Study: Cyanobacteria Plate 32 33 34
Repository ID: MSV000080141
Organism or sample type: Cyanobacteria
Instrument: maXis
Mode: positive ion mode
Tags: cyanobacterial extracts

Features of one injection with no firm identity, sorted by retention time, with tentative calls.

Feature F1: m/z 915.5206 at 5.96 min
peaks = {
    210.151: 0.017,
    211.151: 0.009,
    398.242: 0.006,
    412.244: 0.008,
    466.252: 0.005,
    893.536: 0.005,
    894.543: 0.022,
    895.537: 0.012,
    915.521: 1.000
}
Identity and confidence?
The ion is C48H72N6NaO10+. Another ion of the same compound would help confirm this.

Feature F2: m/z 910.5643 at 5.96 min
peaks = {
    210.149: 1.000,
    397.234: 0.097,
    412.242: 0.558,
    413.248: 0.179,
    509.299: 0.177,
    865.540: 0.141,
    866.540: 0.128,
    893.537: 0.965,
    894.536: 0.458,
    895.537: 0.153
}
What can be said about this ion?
Likely formula C48H72N6O10 ([M+NH4]+, ion C48H76N7O10+). Likely class: Peptidomimetics. Estimated probability 0.76.
Possible structures for C48H72N6O10 [M+NH4]+ (probability): Homodolastatin 16, CCC(C)C1C(=O)N2CCCC2C(=O)NC(C(C)Cc2ccccc2)C(=O)N2CCCC2C(=O)NC(C(C)C)C(C)C(=O)OC(C)C(=O)N2CCCC2C(=O)OC(C(C)C)C(=O)N1C 0.15 | CCC(C)C1OC(=O)C2CCCN2C(=O)C(C)OC(=O)C(C)C(C(C)C)NC(=O)C2CCCN2C(=O)C(C(C)Cc2ccccc2)NC(=O)C2CCCN2C(=O)C(C(C)C)N(C)C1=O (in silico) 0.05 | CCC(C)C1C(=O)N2CCCC2C(=O)NC(C(C)Cc2ccccc2)C(=O)C2CCC(N2)C(=O)NC(C(C)C)C(C)C(=O)OC(C)C(=O)N2CCCC2C(=O)OC(C(C)C)C(=O)N1C 0.04 | other 0.76
Annotated peaks: 894.536 C47H72N7O10+ (loss of CH4) | 893.537 C48H73N6O10+ (loss of NH3) | 866.540 C46H72N7O9+ (loss of C2H4O) | 865.540 C47H73N6O9+ (loss of CH3NO) | 210.149 C12H20NO2+

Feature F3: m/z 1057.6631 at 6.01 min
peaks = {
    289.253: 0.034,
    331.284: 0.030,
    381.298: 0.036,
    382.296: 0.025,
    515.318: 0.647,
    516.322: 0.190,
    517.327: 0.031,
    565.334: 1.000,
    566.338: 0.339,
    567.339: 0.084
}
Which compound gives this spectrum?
Ion formula probably C53H89N10O12+. Another ion of the same compound would help confirm this. Some main peaks are unassigned, so the spectrum may be mixed.

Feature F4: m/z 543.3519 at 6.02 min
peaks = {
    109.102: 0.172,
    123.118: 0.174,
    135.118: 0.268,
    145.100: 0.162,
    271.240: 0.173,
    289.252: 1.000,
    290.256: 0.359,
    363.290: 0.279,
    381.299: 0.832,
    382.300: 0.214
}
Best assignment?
Ion formula probably C29H51O9+. Estimated probability 0.51.
Annotated peaks: 381.299 C23H41O4+ | 363.290 C23H39O3+ | 289.252 C20H33O+ | 135.118 C10H15+ | 109.102 C8H13+

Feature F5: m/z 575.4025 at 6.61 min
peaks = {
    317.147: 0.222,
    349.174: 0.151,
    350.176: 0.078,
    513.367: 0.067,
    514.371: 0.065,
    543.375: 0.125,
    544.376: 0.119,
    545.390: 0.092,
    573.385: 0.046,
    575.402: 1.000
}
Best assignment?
Losses from the precursor: CH2O to 545.390, CH4O to 543.375. Formula: undetermined. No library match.

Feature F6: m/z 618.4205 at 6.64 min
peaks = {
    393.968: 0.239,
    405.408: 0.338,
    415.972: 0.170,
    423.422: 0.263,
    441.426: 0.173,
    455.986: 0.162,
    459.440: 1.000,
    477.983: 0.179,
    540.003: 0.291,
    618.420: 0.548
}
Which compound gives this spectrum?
The ion is C32H60NO10+. A better scan would help confirm this.

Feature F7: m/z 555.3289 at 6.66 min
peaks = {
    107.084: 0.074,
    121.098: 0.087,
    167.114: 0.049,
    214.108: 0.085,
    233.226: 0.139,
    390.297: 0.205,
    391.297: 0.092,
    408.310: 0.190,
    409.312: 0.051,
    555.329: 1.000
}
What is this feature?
Likely formula C31H48O7 ([M+Na]+, ion C31H48NaO7+). Another ion of the same compound would help confirm this. Estimated probability 0.76.
Annotated peaks: 555.329 C31H48NaO7+ precursor | 233.226 C17H29+

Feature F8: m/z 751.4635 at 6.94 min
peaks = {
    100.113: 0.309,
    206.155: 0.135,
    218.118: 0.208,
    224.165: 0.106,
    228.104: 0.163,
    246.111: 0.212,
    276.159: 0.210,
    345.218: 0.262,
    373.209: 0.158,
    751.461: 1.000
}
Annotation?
Likely formula C42H62N4O8 ([M+H]+, ion C42H63N4O8+). Another ion of the same compound would help confirm this. Estimated probability 0.76.
Annotated peaks: 751.461 C42H63N4O8+ precursor | 373.209 C16H29N4O6+ | 345.218 C20H29N2O3+ | 276.159 C16H22NO3+ | 224.165 C13H22NO2+ | 218.118 C13H16NO2+ | 100.113 C6H14N+

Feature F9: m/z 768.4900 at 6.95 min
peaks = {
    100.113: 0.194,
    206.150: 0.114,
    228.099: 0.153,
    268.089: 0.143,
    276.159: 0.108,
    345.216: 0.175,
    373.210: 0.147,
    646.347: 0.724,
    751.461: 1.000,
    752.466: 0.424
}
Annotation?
Ion formula probably C42H66N5O8+. Another ion of the same compound would help confirm this. Estimated probability 0.72.
Annotated peaks: 751.461 C42H63N4O8+ (loss of NH3) | 345.216 C20H29N2O3+ | 276.159 C16H22NO3+ | 268.089 C6H14N5O7+ | 206.150 C8H20N3O3+ | 100.113 C6H14N+

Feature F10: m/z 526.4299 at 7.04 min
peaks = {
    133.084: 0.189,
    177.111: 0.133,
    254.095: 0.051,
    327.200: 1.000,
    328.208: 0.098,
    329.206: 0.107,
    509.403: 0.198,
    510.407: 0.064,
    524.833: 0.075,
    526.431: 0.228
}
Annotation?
Likely formula C27H56O8 ([M+NH4]+, ion C27H60NO8+). Estimated probability 0.77.
Possible structures for C27H56O8 [M+NH4]+ (probability): CCCCCCCCCCCC(C)OCCOCCOCCOCCOCCOCCOCCO (in silico) 0.07 | CCCCC(CCCC)(CCCC)OCCOCCOCCOCCOCCOCCOCCO 0.03 | CCCCCCC(CCCCCC)OCCOCCOCCOCCOCCOCCOCCO (in silico) 0.03 | CCCCCCCCCCC(CC)OCCOCCOCCOCCOCCOCCOCCO (in silico) 0.03 | other 0.84
Annotated peaks: 526.431 C27H60NO8+ precursor | 509.403 C27H57O8+ (loss of NH3) | 327.200 C14H31O8+

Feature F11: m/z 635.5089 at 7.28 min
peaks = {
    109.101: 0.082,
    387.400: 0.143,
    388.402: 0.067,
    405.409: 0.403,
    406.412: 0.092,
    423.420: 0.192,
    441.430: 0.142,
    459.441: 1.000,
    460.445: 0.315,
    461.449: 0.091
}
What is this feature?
Likely formula C35H70O9 ([M+H]+, ion C35H71O9+). Estimated probability 0.85.
Annotated peaks: 459.441 C28H59O4+ | 441.430 C28H57O3+ | 423.420 C28H55O2+ | 109.101 C8H13+

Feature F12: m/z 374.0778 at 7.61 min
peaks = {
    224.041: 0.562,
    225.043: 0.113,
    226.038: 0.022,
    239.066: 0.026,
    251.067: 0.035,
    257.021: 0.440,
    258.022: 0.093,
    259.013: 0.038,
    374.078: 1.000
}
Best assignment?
Likely formula C21H15N3S2 ([M+H]+, ion C21H16N3S2+). Estimated probability 0.79.
Annotated peaks: 374.078 C21H16N3S2+ precursor | 257.021 C13H9N2S2+ | 224.041 C13H8N2S+•

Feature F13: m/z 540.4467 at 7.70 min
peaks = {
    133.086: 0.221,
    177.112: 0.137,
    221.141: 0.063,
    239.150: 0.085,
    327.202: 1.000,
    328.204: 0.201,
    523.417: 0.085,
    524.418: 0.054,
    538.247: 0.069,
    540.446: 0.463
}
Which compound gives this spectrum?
Likely formula C28H58O8 ([M+NH4]+, ion C28H62NO8+). Estimated probability 0.85.
Possible structures for C28H58O8 [M+NH4]+ (probability): CCCCCCCCCCCCCCOCCOCCOCCOCCOCCOCCOCCO 0.10 | CCCCCCCCCCCCC(C)OCCOCCOCCOCCOCCOCCOCCO (in silico) 0.04 | other 0.86
Annotated peaks: 540.446 C28H62NO8+ precursor | 524.418 C27H58NO8+ (loss of CH4) | 523.417 C28H59O8+ (loss of NH3) | 327.202 C14H31O8+ | 239.150 C10H23O6+

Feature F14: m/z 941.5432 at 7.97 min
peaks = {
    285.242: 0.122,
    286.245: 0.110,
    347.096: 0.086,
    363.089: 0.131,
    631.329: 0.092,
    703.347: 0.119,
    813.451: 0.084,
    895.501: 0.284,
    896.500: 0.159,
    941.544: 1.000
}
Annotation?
Losses from the precursor: C2H6O to 895.501. Formula: undetermined. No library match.

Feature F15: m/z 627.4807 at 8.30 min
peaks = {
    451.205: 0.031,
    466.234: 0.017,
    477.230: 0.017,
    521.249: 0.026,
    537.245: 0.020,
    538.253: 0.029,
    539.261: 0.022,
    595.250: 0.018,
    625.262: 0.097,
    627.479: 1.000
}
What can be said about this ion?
Ion formula probably C34H68NaO8+. Another ion of the same compound would help confirm this.

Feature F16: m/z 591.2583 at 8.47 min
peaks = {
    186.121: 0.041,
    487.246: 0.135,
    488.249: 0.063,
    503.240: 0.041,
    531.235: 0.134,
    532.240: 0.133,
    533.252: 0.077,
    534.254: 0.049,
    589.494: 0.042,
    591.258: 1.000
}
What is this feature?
Ion formula probably C32H40NaO9+. Estimated probability 0.82.
Annotated peaks: 591.258 C32H40NaO9+ precursor | 532.240 C30H37NaO7+• | 531.235 C30H36NaO7+ (loss of C2H4O2)

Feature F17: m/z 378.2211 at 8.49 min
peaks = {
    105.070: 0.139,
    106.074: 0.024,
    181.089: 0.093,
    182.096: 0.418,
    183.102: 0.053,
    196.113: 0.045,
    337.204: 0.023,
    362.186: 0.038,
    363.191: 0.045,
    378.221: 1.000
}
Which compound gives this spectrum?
[M+H]+ of C28H27N; best candidate, uncertain: 4-(1-phenylethyl)-N-[4-(1-phenylethyl)phenyl]aniline, CC(c1ccccc1)c1ccc(Nc2ccc(C(C)c3ccccc3)cc2)cc1. Estimated probability 0.67.
Possible structures for C28H27N [M+H]+ (probability): 4-(1-phenylethyl)-N-[4-(1-phenylethyl)phenyl]aniline, CC(c1ccccc1)c1ccc(Nc2ccc(C(C)c3ccccc3)cc2)cc1 0.67 | other 0.33
Annotated peaks: 378.221 C28H28N+ precursor | 196.113 C14H14N+ | 182.096 C13H12N+ | 181.089 C13H11N+• | 105.070 C8H9+

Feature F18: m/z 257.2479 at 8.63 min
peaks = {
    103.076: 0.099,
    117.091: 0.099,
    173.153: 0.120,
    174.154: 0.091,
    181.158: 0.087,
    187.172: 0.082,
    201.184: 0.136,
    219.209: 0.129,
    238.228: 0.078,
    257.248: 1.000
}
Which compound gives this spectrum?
Likely formula C16H32O2 ([M+H]+, ion C16H33O2+).

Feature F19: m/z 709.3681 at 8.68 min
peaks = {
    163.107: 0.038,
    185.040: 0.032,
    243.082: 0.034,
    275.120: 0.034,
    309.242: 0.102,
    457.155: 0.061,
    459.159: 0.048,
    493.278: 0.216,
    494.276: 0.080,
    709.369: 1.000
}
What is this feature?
Fragments with one fitting formula: 163.107 C6H15N2O3+. Formula: undetermined. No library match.

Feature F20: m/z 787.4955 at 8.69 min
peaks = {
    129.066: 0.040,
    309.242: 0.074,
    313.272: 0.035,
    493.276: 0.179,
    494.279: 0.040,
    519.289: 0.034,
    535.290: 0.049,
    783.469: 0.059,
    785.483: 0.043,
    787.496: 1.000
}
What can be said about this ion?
Formula: undetermined. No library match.

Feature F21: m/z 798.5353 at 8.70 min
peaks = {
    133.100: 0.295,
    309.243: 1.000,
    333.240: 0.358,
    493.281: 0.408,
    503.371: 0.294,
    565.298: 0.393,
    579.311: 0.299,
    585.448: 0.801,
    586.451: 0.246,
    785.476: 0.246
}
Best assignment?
Formula: undetermined. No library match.

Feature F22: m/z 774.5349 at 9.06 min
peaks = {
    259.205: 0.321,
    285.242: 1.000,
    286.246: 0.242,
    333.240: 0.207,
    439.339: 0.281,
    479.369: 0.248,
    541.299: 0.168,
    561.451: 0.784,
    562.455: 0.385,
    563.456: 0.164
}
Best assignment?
Formula: undetermined. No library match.

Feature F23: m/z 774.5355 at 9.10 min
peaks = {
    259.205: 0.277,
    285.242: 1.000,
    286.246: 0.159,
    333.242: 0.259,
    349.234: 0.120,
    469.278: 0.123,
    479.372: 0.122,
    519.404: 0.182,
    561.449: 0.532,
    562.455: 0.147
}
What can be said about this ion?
Formula: undetermined. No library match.

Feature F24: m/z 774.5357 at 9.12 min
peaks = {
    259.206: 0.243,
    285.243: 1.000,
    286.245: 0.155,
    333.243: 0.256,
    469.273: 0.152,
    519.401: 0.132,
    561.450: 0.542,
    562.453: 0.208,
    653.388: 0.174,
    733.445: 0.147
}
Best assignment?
Formula: undetermined. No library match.

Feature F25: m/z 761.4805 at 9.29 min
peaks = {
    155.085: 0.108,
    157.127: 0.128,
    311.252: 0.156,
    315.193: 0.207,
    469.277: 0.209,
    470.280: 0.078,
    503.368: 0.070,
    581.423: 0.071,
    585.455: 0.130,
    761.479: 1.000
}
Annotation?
Fragments with one fitting formula: 155.085 C12H11+. Formula: undetermined. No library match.

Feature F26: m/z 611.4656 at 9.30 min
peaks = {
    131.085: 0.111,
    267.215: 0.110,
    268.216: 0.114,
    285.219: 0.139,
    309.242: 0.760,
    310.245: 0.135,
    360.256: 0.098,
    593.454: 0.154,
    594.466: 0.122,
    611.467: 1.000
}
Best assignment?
Ion formula probably C39H63O5+.
Annotated peaks: 611.467 C39H63O5+ precursor | 594.466 C39H62O4+• | 593.454 C39H61O4+ (loss of H2O) | 309.242 C19H33O3+ | 131.085 C10H11+

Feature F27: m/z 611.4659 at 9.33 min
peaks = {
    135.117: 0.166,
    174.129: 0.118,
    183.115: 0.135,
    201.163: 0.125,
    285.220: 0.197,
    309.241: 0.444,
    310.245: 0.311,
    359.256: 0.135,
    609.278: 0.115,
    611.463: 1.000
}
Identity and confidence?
Ion formula probably C39H63O5+.

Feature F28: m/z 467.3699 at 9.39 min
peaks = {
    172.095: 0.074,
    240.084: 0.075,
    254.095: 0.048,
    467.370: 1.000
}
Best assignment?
Ion formula probably C26H52NaO5+. Another ion of the same compound would help confirm this.

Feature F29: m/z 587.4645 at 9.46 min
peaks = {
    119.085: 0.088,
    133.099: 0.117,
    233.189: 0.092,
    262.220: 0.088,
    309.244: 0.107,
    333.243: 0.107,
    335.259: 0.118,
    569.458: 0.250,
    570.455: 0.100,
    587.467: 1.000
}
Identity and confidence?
Ion formula probably C37H63O5+. A better scan would help confirm this. Estimated probability 0.69.
Annotated peaks: 587.467 C37H63O5+ precursor | 569.458 C37H61O4+ (loss of H2O) | 335.259 C21H35O3+ | 333.243 C21H33O3+ | 309.244 C19H33O3+ | 233.189 C16H25O+ | 119.085 C9H11+

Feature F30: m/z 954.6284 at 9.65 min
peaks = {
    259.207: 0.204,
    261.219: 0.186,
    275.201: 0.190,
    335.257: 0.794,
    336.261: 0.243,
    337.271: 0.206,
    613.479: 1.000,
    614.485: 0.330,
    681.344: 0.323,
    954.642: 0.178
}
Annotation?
Formula: undetermined. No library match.

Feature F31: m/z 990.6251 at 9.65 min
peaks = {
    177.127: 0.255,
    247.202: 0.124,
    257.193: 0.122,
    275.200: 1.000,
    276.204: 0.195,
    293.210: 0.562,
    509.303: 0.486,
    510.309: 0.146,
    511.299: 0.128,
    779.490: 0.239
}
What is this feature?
Formula: undetermined. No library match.

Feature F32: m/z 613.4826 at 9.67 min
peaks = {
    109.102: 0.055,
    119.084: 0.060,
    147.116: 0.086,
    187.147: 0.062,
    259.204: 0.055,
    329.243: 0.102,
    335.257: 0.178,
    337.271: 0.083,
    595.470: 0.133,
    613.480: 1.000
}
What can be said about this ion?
Ion formula probably C39H65O5+.
Annotated peaks: 613.480 C39H65O5+ precursor | 595.470 C39H63O4+ (loss of H2O) | 335.257 C21H35O3+ | 187.147 C14H19+ | 147.116 C11H15+ | 109.102 C8H13+

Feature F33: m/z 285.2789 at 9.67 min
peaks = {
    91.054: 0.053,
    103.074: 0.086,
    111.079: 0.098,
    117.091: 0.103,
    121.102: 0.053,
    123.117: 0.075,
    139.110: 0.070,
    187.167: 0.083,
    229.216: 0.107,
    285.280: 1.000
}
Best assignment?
[M+H]+ of C18H36O2; probably stearic acid, CCCCCCCCCCCCCCCCCC(=O)O or a near isomer. Likely class: Fatty Acyls. Estimated probability 0.78.
Possible structures for C18H36O2 [M+H]+ (probability): stearic acid, CCCCCCCCCCCCCCCCCC(=O)O 0.78 | other 0.22
Annotated peaks: 285.280 C18H37O2+ precursor | 229.216 C14H29O2+ (loss of C4H8) | 123.117 C9H15+ | 121.102 C9H13+ | 117.091 C6H13O2+ | 111.079 C7H11O+ | 103.074 C5H11O2+

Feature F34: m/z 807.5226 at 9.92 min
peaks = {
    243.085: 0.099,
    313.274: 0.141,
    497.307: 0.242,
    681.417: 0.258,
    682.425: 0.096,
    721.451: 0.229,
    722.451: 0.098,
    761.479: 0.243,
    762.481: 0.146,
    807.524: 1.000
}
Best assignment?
Losses from the precursor: C2H6O to 761.479. Formula: undetermined. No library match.
